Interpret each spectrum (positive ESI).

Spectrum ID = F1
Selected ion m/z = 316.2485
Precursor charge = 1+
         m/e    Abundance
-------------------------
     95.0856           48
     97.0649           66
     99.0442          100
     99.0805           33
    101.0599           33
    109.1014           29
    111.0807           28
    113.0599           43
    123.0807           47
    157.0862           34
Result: Ion C17H34NO4+, likely [M+NH4]+ of C17H30O4; structure open. Estimated probability 0.80. Observed at 3.9 min.

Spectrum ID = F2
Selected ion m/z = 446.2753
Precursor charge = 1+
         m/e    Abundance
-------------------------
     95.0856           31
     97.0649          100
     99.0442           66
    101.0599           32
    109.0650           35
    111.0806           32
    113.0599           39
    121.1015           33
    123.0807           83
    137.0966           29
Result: Ion C22H40NO8+, likely [M+NH4]+ of C22H36O8; structure open. Estimated probability 0.76. Observed at 4.0 min.

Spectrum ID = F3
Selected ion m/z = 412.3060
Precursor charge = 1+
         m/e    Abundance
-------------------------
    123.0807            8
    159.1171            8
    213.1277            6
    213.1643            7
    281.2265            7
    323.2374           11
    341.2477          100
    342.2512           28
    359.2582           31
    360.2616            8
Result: Tentatively Norcholic acid, CC(CC(=O)O)C1CCC2C3C(O)CC4CC(O)CCC4(C)C3CC(O)C12C (C23H38O5, [M+NH4]+). Estimated probability 0.53. Observed at 4.0 min.
Structure candidates for C23H38O5 [M+NH4]+, most likely first: Norcholic acid, CC(CC(=O)O)C1CCC2C3C(O)CC4CC(O)CCC4(C)C3CC(O)C12C 0.53 | CC(CCC(=O)O)C1CCC2C1C(O)CC1C2C(O)CC2CC(O)CCC21C 0.08 | CC(CCC(=O)O)C1CCC2C3C(O)CC4CC(O)CCC4C3CC(O)C12C 0.05 | Noravicholic acid, CC(CC(=O)O)C1C(O)CC2C3C(O)CC4CC(O)CCC4(C)C3CCC21C 0.04 | CC(CCC(=O)O)C1C(O)CC2C1CCC1C2C(O)CC2CC(O)CCC21C 0.04 | not listed 0.26

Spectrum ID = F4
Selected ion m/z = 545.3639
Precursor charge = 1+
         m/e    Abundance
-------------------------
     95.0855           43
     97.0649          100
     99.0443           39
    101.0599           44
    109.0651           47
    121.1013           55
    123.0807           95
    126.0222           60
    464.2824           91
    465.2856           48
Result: Ion C28H53N2O6S+, likely [M+NH4]+ of C28H49NO6S; structure open. A better scan would help confirm this. Estimated probability 0.82. Observed at 4.0 min.
Structure candidates for C28H49NO6S [M+NH4]+, most likely first: CCOC1CCC2(C)C(C1)CC(O)C1C2CCC2(C)C(C(C)CCC(=O)NCCS(=O)(=O)O)CCC12 0.06 | CCOC1CC2CC(O)CCC2(C)C2CCC3(C)C(C(C)CCC(=O)NCCS(=O)(=O)O)CCC3C12 0.05 | CCOS(=O)(=O)CCNC(=O)CCC(C)C1CCC2C3C(O)CC4CC(O)CCC4(C)C3CCC12C 0.04 | COC1CCC2(C)C(C1)CC(OC)C1C2CCC2(C)C(C(C)CCC(=O)NCCS(=O)(=O)O)CCC12 0.03 | not listed 0.82

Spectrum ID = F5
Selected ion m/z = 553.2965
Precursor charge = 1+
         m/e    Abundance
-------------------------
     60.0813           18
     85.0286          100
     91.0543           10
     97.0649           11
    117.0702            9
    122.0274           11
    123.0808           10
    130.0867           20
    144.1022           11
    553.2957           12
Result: Candidate ion formulas, none certain: C24H45N2O12+ 0.28. Small ions: 144.1022 C7H14NO2+, 130.0867 C6H12NO2+, 97.0649 C6H9O+, 85.0286 C4H5O2+, 60.0813 C3H10N+. Observed at 4.0 min.

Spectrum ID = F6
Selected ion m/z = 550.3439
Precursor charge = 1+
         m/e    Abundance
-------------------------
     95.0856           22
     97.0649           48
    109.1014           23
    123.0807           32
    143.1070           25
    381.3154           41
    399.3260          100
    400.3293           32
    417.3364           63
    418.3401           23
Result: Ion C27H52NO8S+, likely [M+NH4]+ of C27H48O8S; structure open. A better scan would help confirm this. Estimated probability 0.79. Observed at 4.0 min.

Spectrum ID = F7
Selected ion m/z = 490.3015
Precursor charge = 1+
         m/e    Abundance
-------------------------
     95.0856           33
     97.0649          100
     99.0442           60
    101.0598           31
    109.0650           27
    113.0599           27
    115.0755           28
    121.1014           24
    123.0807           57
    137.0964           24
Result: Best ion formula, uncertain: C24H44NO9+. Estimated probability 0.87. Observed at 4.0 min.

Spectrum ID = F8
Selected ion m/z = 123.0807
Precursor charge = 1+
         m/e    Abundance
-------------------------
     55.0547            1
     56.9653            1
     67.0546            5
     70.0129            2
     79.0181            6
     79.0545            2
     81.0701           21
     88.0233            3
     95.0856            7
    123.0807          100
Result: Ion C8H11O+, likely [M+H]+ of C8H10O; structure open. Estimated probability 0.83. Observed at 4.0 min.

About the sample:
Sample origin: Mus musculus
Acquired on: Q Exactive
Treatment: mono-colonized with Prevotella copri
Material: feces
Project: Mono-Colonized GF Reporter Mice
